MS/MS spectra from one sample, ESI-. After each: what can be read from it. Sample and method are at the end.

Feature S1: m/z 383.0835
# >70%
191.0564 [C7H11O6-]
# 10-30%
85.0295 [C4H5O2-]
Annotation: Ion formula probably C13H19O13-. Energy setting: 27.5.

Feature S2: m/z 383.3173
# >70%
59.0139 [C2H3O2-]
# 10-30%
323.2961 [C21H39O2-]
Annotation: Ion formula probably C23H43O4-. Energy setting: 27.5.

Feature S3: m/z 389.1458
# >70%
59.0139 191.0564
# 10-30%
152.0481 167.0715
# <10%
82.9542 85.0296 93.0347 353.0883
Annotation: Tentative formulas, best first: C17H25O10- (score 0.70, explains 87%). If C17H25O10-: peaks explained: 191.0564 C7H11O6-, 167.0715 C9H11O3-, 93.0347 C6H5O-, 85.0296 C4H5O2-, 59.0139 C2H3O2-. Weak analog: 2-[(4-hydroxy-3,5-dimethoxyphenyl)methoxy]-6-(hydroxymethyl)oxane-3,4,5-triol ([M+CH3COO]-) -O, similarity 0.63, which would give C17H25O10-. Energy setting: 27.5.

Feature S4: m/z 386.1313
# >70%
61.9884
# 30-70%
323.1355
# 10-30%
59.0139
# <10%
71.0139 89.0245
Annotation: Fragments with one fitting formula: 89.0245 C3H5O3-, 59.0139 C2H3O2-. Tentative formulas, best first: C13H24NO12- (score 0.20, explains 96%); C14H28NO7S2- (score 0.13, explains 100%). Energy setting: 27.5.

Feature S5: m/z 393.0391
# >70%
109.0296 [C6H5O2-] 159.0452 [C10H7O2-]
# 30-70%
147.0453 [C9H7O2-] 269.0822 [C16H13O4-]
# 10-30%
59.0138 [C2H3O2-] 209.1187 357.0622 [C18H13O8-]
# <10%
129.0347 [C9H5O-] 158.0375
Annotation: Likely O=C1OC(c2ccc(O)c(O)c2)C2C(=O)OC(c3ccc(O)c(O)c3)C12 or a close isomer (C18H14O8, [M+Cl]-). Likely class: Lignan lactones. Energy setting: 27.5.
Possible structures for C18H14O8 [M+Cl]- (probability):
  O=C1OC(c2ccc(O)c(O)c2)C2C(=O)OC(c3ccc(O)c(O)c3)C12 (44%)
  Phellinsin A, O=C1OC(c2ccc(O)c(O)c2)C(C(=O)O)C1=Cc1ccc(O)c(O)c1 (6%)
  O=C(O)C=Cc1ccc(O)c(O)c1C(=Cc1ccc(O)c(O)c1)C(=O)O (6%)
  something else (44%)

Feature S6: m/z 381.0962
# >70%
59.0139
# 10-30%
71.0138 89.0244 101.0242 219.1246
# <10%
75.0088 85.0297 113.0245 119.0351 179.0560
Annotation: Fragments with one fitting formula: 113.0245 C5H5O3-, 101.0242 C4H5O3-, 89.0244 C3H5O3-, 85.0297 C4H5O2-, 75.0088 C2H3O3-, 71.0138 C3H3O2-, 59.0139 C2H3O2-. Often a marker: 89.0244 (lactate); isomers are possible. Energy setting: 27.5.

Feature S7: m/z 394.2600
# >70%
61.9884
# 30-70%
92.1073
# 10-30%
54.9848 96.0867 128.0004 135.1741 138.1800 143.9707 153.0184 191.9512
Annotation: Ion formula probably C22H36NO5-. Some main peaks are unassigned, so the spectrum may be mixed. Energy setting: 27.5.

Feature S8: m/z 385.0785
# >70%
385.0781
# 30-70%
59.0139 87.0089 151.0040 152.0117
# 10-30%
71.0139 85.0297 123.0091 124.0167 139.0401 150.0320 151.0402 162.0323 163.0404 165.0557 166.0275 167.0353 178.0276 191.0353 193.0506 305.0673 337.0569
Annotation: Fragments with one fitting formula: 139.0401 C7H7O3-, 87.0089 C3H3O3-, 85.0297 C4H5O2-, 71.0139 C3H3O2-, 59.0139 C2H3O2-. Tentative formulas, best first: C16H17O11- (score 0.37, explains 100%); C17H21O6S2- (score 0.14, explains 100%); C17H13N4O7- (score 0.11, explains 100%). Energy setting: 27.5.

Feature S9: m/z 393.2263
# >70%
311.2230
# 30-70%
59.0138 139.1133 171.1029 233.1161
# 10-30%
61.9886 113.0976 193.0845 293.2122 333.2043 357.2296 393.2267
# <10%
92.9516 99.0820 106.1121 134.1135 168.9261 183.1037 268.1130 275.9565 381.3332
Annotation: Fragments with one fitting formula: 171.1029 C9H15O3-, 139.1133 C9H15O-, 113.0976 C7H13O-, 99.0820 C6H11O-, 59.0138 C2H3O2-. Energy setting: 27.5.

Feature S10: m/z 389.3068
# >70%
389.3070 [precursor]
# <10%
50.8996 52.0059 52.9276 59.0139 [C2H3O2-] 61.9884 191.0561 277.2186 295.2289 [C18H31O3-] 296.7268 371.2953 [C25H39O2-]
Annotation: Ion formula probably C25H41O3-. Energy setting: 27.5.

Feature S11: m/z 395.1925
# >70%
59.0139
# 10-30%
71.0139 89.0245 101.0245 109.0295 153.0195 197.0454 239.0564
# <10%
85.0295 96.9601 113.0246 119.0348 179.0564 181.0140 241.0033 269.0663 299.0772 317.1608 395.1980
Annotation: Tentative formulas, best first: C17H31O10- (score 0.83, explains 78%). If C17H31O10-: assigned ions: 317.1608 C15H25O7-, 197.0454 C9H9O5-, 181.0140 C8H5O5-, 179.0564 C6H11O6-, 153.0195 C7H5O4-, 119.0348 C4H7O4-, 113.0246 C5H5O3-, 109.0295 C6H5O2-, 101.0245 C4H5O3-, 89.0245 C3H5O3-, 85.0295 C4H5O2-, 71.0139 C3H3O2-, 59.0139 C2H3O2-. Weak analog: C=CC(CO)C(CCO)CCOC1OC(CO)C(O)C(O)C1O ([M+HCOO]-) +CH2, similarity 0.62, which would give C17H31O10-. Energy setting: 27.5.

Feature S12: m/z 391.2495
# >70%
59.0139 [C2H3O2-]
# <10%
97.0294 [C5H5O2-] 291.1971 [C18H27O3-] 309.2073 [C18H29O4-]
Annotation: Ion formula probably C23H35O5-. Energy setting: 27.5.

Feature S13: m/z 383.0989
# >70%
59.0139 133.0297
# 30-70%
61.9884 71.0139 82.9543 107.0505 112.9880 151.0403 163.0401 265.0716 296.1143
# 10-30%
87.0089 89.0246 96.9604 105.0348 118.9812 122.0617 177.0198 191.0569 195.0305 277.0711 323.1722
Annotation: Fragments with one fitting formula: 122.0617 C7H8NO-, 107.0505 C7H7O-, 89.0246 C3H5O3-, 87.0089 C3H3O3-, 71.0139 C3H3O2-, 59.0139 C2H3O2-. Often a marker: 89.0246 (lactate); isomers are possible. Energy setting: 27.5.

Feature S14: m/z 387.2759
# >70%
59.0139 [C2H3O2-]
# 10-30%
61.9883
# <10%
253.2168 [C16H29O2-]
Annotation: Ion formula probably C21H39O6-. Energy setting: 27.5.

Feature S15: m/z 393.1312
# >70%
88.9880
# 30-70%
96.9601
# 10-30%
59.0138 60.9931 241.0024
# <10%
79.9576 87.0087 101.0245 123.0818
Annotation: Fragments with one fitting formula: 123.0818 C8H11O-, 87.0087 C3H3O3-, 59.0138 C2H3O2-. Energy setting: 27.5.

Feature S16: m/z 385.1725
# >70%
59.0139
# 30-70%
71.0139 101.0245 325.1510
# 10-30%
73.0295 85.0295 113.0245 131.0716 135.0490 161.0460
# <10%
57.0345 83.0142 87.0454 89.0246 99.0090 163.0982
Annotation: Mass differences fit C2H4O2 to 325.1510. Fragments with one fitting formula: 163.0982 C7H15O4-, 161.0460 C6H9O5-, 131.0716 C6H11O3-, 113.0245 C5H5O3-, 101.0245 C4H5O3-, 99.0090 C4H3O3-, 89.0246 C3H5O3-, 87.0454 C4H7O2-, 85.0295 C4H5O2-, 83.0142 C4H3O2-, 73.0295 C3H5O2-, 71.0139 C3H3O2-, 59.0139 C2H3O2-, 57.0345 C3H5O-. Often a marker: 161.0460 (hexose fragment), 113.0245 (hexuronic acid or hexose fragment); isomers are possible. Tentative formulas, best first: C15H29O11- (score 0.47, explains 93%); C16H25N4O7- (score 0.40, explains 93%). Energy setting: 27.5.

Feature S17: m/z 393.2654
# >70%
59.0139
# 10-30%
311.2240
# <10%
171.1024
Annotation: Fragments with one fitting formula: 59.0139 C2H3O2-. Tentative formulas, best first: C23H37O5- (score 0.29, explains 63%). Energy setting: 27.5.

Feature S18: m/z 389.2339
# >70%
59.0139 [C2H3O2-]
# <10%
329.2128 [C21H29O3-]
Annotation: Ion formula probably C23H33O5-. Energy setting: 27.5.

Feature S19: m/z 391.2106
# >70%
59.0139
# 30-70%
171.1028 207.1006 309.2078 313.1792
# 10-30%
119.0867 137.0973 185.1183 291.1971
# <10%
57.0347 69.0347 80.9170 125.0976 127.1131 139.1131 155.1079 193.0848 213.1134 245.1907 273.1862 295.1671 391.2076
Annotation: Fragments with one fitting formula: 171.1028 C9H15O3-, 139.1131 C9H15O-, 137.0973 C9H13O-, 125.0976 C8H13O-, 119.0867 C9H11-, 59.0139 C2H3O2-. Energy setting: 27.5.

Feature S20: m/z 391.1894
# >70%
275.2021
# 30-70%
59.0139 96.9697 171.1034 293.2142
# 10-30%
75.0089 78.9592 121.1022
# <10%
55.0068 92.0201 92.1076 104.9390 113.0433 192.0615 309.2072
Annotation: Fragments with one fitting formula: 121.1022 C9H13-, 75.0089 C2H3O3-, 59.0139 C2H3O2-. Energy setting: 27.5.

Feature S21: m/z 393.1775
# >70%
59.0139 [C2H3O2-]
# 30-70%
71.0139 [C3H3O2-] 89.0245 [C3H5O3-] 101.0246 [C4H5O3-] 129.0921 [C7H13O2-]
# 10-30%
73.0294 [C3H5O2-] 74.9912 85.0297 [C4H5O2-] 99.0090 [C4H3O3-] 99.0817 [C6H11O-] 113.0248 [C5H5O3-] 149.0461 [C5H9O5-] 261.1340 [C12H21O6-] 273.1714 [C14H25O5-] 307.1579 321.1754
# <10%
115.0404 [C5H7O3-] 119.0349 [C4H7O4-] 161.0462 [C6H9O5-] 175.0413 191.0571 [C7H11O6-] 289.1477
Annotation: Likely formula C17H30O10 ([M-H]-, ion C17H29O10-). Likely class: Fatty Acyls. Energy setting: 27.5.
Possible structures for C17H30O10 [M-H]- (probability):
  CCC=CCCOC1OC(COC2OCC(O)(CO)C2O)C(O)C(O)C1O (23%)
  something else (77%)

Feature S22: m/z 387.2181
# >70%
59.0140 [C2H3O2-]
# 10-30%
327.1972 [C21H27O3-]
Annotation: Ion formula probably C23H31O5-. Energy setting: 27.5.

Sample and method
Study organism: Crataegus pinnatifida
Mass spectrometer: Q Exactive
Project: Reference metabolome of Crataegus pinnatifida, several tissues, redundant spectra removed
